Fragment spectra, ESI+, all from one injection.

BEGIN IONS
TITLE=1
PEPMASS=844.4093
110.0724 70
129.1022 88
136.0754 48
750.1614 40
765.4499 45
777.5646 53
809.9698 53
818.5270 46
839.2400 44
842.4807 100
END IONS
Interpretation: Unassigned. The spectrum may be mixed. Observed at 845 s. Energy setting: 15.

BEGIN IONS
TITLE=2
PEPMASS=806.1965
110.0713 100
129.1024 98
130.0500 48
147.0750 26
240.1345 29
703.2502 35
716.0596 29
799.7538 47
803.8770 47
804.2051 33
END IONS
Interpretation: Fragments with one fitting formula: 130.0500 C5H8NO3+, 129.1024 C6H13N2O+, 110.0713 C5H8N3+. Possible markers: 110.0713 (histidine immonium). The spectrum may be mixed. Observed at 829 s. Energy setting: 15.

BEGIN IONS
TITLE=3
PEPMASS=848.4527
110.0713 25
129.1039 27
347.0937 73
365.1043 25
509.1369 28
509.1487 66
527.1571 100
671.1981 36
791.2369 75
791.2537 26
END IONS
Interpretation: Fragments with one fitting formula: 110.0713 C5H8N3+. Possible markers: 110.0713 (histidine immonium). The spectrum may be mixed. Observed at 888 s. Energy setting: 15.

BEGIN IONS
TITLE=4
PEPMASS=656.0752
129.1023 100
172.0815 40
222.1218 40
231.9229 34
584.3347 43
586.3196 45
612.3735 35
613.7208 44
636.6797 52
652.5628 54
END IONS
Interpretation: Unknown. The spectrum may be mixed. Observed at 901 s. Energy setting: 15.

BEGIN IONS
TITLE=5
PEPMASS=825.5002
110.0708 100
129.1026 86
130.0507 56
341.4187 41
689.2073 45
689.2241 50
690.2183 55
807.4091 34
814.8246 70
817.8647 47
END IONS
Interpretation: Fragments with one fitting formula: 130.0507 C5H8NO3+, 129.1026 C6H13N2O+, 110.0708 C5H8N3+. Possible markers: 110.0708 (histidine immonium). The spectrum may be mixed. Observed at 833 s. Energy setting: 15.

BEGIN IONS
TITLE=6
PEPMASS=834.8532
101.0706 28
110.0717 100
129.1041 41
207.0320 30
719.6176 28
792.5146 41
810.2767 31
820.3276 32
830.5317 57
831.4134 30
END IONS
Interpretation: Fragments with one fitting formula: 101.0706 C4H9N2O+. The spectrum may be mixed. Observed at 848 s. Energy setting: 15.

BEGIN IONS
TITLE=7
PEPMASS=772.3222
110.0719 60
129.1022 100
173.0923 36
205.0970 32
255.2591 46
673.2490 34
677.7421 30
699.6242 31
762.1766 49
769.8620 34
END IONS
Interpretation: Fragments with one fitting formula: 173.0923 C7H13N2O3+. The spectrum may be mixed. Observed at 855 s. Energy setting: 15.

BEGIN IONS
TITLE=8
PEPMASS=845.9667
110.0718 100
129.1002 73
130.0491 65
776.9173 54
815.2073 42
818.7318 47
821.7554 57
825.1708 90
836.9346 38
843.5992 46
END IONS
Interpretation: Fragments with one fitting formula: 130.0491 C5H8NO3+. The spectrum may be mixed. Observed at 817 s. Energy setting: 15.

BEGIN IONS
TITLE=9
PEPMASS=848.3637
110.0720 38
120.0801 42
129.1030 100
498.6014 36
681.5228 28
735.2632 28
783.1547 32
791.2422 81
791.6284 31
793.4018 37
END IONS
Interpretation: Fragments with one fitting formula: 129.1030 C6H13N2O+, 120.0801 C8H10N+. Possible markers: 120.0801 (phenylalanine immonium). The spectrum may be mixed. Observed at 881 s. Energy setting: 15.

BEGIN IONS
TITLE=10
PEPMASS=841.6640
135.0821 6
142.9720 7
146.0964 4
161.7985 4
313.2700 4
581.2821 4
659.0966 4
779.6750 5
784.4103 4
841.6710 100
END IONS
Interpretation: Tentative composition C51H94KO6+. Another ion of the same compound would help confirm this. Observed at 948 s. Energy setting: 15.

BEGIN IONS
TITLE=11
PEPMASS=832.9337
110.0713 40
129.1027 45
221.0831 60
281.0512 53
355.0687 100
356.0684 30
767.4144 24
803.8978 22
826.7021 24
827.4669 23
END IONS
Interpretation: Fragments with one fitting formula: 129.1027 C6H13N2O+, 110.0713 C5H8N3+. Possible markers: 110.0713 (histidine immonium). The spectrum may be mixed. Observed at 868 s. Energy setting: 15.

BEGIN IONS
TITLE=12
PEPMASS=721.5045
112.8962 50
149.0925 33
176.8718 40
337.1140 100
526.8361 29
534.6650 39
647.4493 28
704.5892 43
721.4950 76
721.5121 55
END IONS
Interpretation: Unassigned. Observed at 1489 s. Energy setting: 15.

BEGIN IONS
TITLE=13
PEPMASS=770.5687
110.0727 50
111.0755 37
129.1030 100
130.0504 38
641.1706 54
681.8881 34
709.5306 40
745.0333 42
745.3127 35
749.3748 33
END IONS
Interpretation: Fragments with one fitting formula: 130.0504 C5H8NO3+, 129.1030 C6H13N2O+. The spectrum may be mixed. Observed at 860 s. Energy setting: 15.

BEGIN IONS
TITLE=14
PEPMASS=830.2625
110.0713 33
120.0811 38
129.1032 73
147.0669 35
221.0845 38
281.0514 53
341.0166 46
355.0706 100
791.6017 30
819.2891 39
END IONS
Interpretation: Fragments with one fitting formula: 129.1032 C6H13N2O+, 120.0811 C8H10N+, 110.0713 C5H8N3+. Possible markers: 120.0811 (phenylalanine immonium), 110.0713 (histidine immonium). The spectrum may be mixed. Observed at 867 s. Energy setting: 15.

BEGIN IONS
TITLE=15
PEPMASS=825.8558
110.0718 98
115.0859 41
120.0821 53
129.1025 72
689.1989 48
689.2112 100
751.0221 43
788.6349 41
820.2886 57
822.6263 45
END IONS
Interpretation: Fragments with one fitting formula: 129.1025 C6H13N2O+, 115.0859 C5H11N2O+. The spectrum may be mixed. Observed at 825 s. Energy setting: 15.

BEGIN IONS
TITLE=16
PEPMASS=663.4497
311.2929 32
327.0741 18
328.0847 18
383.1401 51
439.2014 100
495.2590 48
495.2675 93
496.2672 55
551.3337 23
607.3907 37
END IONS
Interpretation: [M+H]+ of C42H63O4P; probably Tris(2,4-di-tert-butylphenyl)phosphate, CC(C)(C)c1ccc(OP(=O)(Oc2ccc(C(C)(C)C)cc2C(C)(C)C)Oc2ccc(C(C)(C)C)cc2C(C)(C)C)c(C(C)(C)C)c1 or a near isomer. Estimated probability 0.72. Observed at 985 s. Energy setting: 15.
Candidates for C42H63O4P [M+H]+, with the chance of each: 0.38 Tris(2,4-di-tert-butylphenyl)phosphate, CC(C)(C)c1ccc(OP(=O)(Oc2ccc(C(C)(C)C)cc2C(C)(C)C)Oc2ccc(C(C)(C)C)cc2C(C)(C)C)c(C(C)(C)C)c1 | 0.03 tris(3,5-ditert-butylphenyl) phosphate, CC(C)(C)c1cc(OP(=O)(Oc2cc(C(C)(C)C)cc(C(C)(C)C)c2)Oc2cc(C(C)(C)C)cc(C(C)(C)C)c2)cc(C(C)(C)C)c1 | 0.59 not listed
Annotated peaks: 328.0847 = C18H17O4P+• | 383.1401 = C22H24O4P+ | 439.2014 = C26H32O4P+ | 495.2675 = C30H40O4P+ | 607.3907 = C38H56O4P+

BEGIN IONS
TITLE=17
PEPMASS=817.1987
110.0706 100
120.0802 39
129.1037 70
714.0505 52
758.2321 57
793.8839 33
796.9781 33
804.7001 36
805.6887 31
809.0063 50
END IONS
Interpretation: Fragments with one fitting formula: 120.0802 C8H10N+, 110.0706 C5H8N3+. Possible markers: 120.0802 (phenylalanine immonium), 110.0706 (histidine immonium). The spectrum may be mixed. Observed at 815 s. Energy setting: 15.

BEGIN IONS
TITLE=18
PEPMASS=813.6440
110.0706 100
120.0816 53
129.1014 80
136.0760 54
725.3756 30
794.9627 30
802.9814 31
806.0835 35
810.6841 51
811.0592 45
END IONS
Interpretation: Fragments with one fitting formula: 136.0760 C8H10NO+, 120.0816 C8H10N+, 110.0706 C5H8N3+. Possible markers: 136.0760 (tyrosine immonium), 120.0816 (phenylalanine immonium), 110.0706 (histidine immonium). The spectrum may be mixed. Observed at 863 s. Energy setting: 15.

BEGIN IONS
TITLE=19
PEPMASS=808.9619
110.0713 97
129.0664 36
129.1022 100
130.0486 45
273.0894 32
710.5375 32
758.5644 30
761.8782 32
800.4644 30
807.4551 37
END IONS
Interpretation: Fragments with one fitting formula: 110.0713 C5H8N3+. Possible markers: 110.0713 (histidine immonium). The spectrum may be mixed. Observed at 820 s. Energy setting: 15.

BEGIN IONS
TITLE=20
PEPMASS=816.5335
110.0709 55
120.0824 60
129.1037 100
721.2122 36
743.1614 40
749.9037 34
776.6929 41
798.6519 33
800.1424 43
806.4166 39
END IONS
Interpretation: Fragments with one fitting formula: 110.0709 C5H8N3+. Possible markers: 110.0709 (histidine immonium). The spectrum may be mixed. Observed at 859 s. Energy setting: 15.

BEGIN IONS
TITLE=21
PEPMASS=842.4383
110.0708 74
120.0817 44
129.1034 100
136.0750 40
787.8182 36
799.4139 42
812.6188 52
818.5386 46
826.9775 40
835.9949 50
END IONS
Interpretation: Fragments with one fitting formula: 120.0817 C8H10N+, 110.0708 C5H8N3+. Possible markers: 120.0817 (phenylalanine immonium), 110.0708 (histidine immonium). The spectrum may be mixed. Observed at 853 s. Energy setting: 15.

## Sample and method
Mass spectrometer: Waters SYNAPT G2-S
